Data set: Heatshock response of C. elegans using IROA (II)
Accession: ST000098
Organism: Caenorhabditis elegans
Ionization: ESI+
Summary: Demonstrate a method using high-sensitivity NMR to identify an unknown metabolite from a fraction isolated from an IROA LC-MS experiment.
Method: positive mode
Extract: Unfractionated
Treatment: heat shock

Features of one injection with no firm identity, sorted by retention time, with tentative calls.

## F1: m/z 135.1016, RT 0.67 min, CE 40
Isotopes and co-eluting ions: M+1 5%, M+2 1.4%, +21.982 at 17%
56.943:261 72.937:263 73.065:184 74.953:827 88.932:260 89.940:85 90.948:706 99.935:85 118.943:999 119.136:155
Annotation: Likely formula C6H14O3 ([M+H]+, ion C6H15O3+). Much of the strong signal is not assigned to this ion.

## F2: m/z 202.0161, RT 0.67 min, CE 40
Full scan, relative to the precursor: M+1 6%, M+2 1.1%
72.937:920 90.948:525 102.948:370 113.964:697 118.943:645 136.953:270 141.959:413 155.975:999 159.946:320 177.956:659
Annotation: Reads as inorganic or metal-containing ion.

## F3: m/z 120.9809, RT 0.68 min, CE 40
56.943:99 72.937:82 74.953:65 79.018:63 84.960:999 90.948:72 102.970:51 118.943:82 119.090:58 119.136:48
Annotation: Reads as inorganic or metal-containing ion. The spectrum may be mixed.

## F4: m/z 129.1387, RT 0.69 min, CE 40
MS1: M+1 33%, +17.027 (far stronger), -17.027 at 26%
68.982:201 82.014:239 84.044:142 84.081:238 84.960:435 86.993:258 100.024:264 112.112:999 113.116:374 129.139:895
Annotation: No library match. Formula: undetermined. Precursor loses NH3 to 112.112, C2H7N to 84.081. Low-mass fragments fit 112.112 C7H14N+, 84.081 C5H10N+. Commonly read as 84.081 (lysine or pipecolate immonium), though other structures fit.

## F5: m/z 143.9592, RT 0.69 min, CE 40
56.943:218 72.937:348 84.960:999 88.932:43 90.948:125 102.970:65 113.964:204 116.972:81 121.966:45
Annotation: Reads as inorganic or metal-containing ion. The spectrum may be mixed.

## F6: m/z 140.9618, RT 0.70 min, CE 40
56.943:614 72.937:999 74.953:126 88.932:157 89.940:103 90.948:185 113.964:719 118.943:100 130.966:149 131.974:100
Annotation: Reads as inorganic or metal-containing ion. The spectrum may be mixed.

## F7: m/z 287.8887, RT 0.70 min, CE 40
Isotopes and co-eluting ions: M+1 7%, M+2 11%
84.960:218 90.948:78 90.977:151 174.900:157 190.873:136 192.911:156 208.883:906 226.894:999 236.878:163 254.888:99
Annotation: Reads as inorganic or metal-containing ion.

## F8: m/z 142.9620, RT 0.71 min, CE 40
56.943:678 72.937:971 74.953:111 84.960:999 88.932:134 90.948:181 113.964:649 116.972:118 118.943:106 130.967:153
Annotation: Reads as inorganic or metal-containing ion. The spectrum may be mixed.

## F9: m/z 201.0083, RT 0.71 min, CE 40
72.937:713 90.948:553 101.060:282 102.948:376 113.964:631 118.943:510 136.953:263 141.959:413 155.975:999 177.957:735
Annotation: Reads as inorganic or metal-containing ion. The spectrum may be mixed.

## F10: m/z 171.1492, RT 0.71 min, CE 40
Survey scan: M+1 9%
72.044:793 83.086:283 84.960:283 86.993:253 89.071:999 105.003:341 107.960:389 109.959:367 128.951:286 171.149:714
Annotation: Ion formula probably C9H19N2O+. Much of the strong signal is not assigned to this ion.

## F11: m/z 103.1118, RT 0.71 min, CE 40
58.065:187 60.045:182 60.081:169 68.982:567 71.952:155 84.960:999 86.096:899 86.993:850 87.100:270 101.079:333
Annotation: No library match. Formula: undetermined. Low-mass fragments fit 60.081 C3H10N+, 58.065 C3H8N+. The spectrum may be mixed.

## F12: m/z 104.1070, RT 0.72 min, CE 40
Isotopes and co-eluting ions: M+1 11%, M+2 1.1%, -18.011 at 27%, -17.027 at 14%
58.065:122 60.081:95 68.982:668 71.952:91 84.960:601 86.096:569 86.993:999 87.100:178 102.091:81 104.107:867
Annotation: The ion is C5H14NO+. A better scan would help confirm this. Much of the strong signal is not assigned to this ion.

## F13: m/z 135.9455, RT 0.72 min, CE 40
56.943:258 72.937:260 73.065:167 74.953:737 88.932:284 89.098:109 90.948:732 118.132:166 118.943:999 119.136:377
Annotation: Reads as inorganic or metal-containing ion. The spectrum may be mixed.

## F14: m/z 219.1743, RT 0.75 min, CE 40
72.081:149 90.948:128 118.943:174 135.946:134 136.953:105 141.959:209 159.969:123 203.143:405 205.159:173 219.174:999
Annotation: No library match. Formula: undetermined.

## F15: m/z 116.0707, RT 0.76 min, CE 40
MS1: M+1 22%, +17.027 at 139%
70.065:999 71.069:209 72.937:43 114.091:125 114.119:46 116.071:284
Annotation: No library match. Formula: undetermined. Precursor loses CH2O2 to 70.065. Low-mass fragments fit 70.065 C4H8N+. Commonly read as 70.065 (proline immonium), though other structures fit.

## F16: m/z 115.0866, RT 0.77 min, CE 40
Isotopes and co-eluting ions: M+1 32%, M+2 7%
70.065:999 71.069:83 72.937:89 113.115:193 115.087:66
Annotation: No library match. Formula: undetermined. Precursor loses CH3NO to 70.065. Low-mass fragments fit 70.065 C4H8N+. Commonly read as 70.065 (proline immonium), though other structures fit.

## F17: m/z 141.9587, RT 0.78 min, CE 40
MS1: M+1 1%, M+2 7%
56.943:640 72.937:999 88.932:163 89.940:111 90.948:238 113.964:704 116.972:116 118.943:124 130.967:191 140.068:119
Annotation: Reads as inorganic or metal-containing ion.

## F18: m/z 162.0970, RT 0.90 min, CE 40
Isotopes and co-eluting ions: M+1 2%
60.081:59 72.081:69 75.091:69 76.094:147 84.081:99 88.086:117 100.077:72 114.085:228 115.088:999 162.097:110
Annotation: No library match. Formula: undetermined. Low-mass fragments fit 60.081 C3H10N+.

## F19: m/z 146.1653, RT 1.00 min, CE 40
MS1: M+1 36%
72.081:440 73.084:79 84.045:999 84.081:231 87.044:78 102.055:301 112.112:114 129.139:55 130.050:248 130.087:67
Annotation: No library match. Formula: undetermined. Low-mass fragments fit 129.139 C7H17N2+, 72.081 C4H10N+.

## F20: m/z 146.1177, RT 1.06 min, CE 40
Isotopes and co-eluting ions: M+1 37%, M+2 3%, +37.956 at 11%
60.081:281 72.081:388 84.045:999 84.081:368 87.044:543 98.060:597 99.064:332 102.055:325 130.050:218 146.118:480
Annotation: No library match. Formula: undetermined. Precursor loses C3H9N to 87.044. Low-mass fragments fit 102.055 C4H8NO2+, 87.044 C4H7O2+, 84.081 C5H10N+, 72.081 C4H10N+, 60.081 C3H10N+. Commonly read as 84.081 (lysine or pipecolate immonium), though other structures fit.

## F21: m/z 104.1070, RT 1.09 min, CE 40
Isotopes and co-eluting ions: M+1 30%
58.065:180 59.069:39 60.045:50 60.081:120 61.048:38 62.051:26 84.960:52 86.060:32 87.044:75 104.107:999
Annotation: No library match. Formula: undetermined. Precursor loses C2H6O to 58.065. Low-mass fragments fit 60.081 C3H10N+, 60.045 C2H6NO+, 58.065 C3H8N+.

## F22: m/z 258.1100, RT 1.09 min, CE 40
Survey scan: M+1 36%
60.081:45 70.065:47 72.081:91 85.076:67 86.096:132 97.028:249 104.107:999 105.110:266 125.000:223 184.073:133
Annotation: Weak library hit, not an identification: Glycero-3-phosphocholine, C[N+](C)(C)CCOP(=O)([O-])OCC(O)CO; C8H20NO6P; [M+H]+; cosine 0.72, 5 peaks. Formula: undetermined. Low-mass fragments fit 104.107 C5H14NO+, 97.028 C5H5O2+, 86.096 C5H12N+, 85.076 C4H9N2+, 72.081 C4H10N+. Commonly read as 104.107 (choline), though other structures fit.

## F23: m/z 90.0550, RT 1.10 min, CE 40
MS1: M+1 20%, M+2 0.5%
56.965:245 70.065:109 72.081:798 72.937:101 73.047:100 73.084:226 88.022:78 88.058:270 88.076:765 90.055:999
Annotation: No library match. Formula: undetermined.

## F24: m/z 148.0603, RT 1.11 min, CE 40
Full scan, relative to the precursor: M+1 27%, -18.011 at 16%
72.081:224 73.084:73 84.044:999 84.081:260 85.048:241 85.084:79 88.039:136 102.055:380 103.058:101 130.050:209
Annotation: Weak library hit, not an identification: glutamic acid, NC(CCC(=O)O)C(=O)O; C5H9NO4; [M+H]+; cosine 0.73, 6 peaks. Formula: undetermined. Precursor loses H2O to 130.050, CH2O2 to 102.055, C2H4O2 to 88.039, CH2O2 + H2O to 84.044. Low-mass fragments fit 130.050 C5H8NO3+, 102.055 C4H8NO2+, 88.039 C3H6NO2+, 84.044 C4H6NO+, 72.081 C4H10N+. Commonly read as 84.044 (glutamate or glutamine fragment), though other structures fit.

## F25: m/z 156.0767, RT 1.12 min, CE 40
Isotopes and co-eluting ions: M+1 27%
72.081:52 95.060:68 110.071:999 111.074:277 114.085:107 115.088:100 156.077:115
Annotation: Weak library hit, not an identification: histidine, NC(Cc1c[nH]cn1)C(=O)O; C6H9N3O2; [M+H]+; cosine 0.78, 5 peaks. Formula: undetermined. Precursor loses CH2O2 to 110.071. Low-mass fragments fit 110.071 C5H8N3+, 95.060 C5H7N2+, 72.081 C4H10N+. Commonly read as 110.071 (histidine immonium), though other structures fit.

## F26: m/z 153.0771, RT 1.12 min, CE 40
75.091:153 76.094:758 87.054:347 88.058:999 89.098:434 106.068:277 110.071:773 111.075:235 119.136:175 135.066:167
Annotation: Ion formula probably C6H9N4O+. The call may need more than this one scan. Much of the strong signal is not assigned to this ion. The spectrum may be mixed.

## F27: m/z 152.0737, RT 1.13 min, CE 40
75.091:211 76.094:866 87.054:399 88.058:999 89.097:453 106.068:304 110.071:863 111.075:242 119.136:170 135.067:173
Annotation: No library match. Formula: undetermined. Precursor loses CH2O2 to 106.068, CH2O2 + H2O to 88.058. The spectrum may be mixed.

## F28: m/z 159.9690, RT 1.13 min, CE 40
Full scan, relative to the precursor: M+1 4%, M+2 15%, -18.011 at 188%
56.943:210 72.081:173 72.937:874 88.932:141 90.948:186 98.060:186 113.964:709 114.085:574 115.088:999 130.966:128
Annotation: Reads as inorganic or metal-containing ion. A better scan would help confirm this.

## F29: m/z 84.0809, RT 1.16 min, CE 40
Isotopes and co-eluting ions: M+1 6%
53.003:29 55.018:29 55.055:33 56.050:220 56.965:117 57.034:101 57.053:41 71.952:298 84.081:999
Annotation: The ion is C5H10N+. May be an in-source fragment.

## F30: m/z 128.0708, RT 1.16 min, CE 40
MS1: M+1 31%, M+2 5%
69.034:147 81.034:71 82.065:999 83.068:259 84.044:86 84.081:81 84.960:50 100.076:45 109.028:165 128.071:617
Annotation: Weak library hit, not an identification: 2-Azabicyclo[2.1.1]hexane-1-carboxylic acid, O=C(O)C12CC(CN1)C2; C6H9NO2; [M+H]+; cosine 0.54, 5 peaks. Formula: undetermined. Precursor loses CH2O2 to 82.065. Low-mass fragments fit 84.081 C5H10N+, 84.044 C4H6NO+, 82.065 C5H8N+, 81.034 C5H5O+, 69.034 C4H5O+.

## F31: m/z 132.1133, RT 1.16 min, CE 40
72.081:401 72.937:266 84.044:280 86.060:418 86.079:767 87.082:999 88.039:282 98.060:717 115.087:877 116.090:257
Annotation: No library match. Formula: undetermined. Precursor loses NH3 to 115.087. Low-mass fragments fit 115.087 C5H11N2O+, 86.060 C4H8NO+, 72.081 C4H10N+. The spectrum may be mixed.

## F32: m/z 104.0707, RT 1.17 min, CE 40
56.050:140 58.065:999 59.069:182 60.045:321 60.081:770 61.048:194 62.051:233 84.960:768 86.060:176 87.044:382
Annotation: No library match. Formula: undetermined. Precursor loses NH3 to 87.044, CO2 to 60.081, CH2O2 to 58.065. Low-mass fragments fit 87.044 C4H7O2+, 86.060 C4H8NO+, 60.081 C3H10N+, 60.045 C2H6NO+, 58.065 C3H8N+, 56.050 C3H6N+. The spectrum may be mixed.

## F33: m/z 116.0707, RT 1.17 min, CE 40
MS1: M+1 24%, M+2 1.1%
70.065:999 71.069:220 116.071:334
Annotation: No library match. Formula: undetermined. Precursor loses CH2O2 to 70.065. Low-mass fragments fit 70.065 C4H8N+. Commonly read as 70.065 (proline immonium), though other structures fit.

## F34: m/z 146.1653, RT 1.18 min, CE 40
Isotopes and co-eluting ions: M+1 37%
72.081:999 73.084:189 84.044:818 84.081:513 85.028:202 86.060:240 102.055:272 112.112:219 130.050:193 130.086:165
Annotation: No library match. Formula: undetermined. Low-mass fragments fit 72.081 C4H10N+.
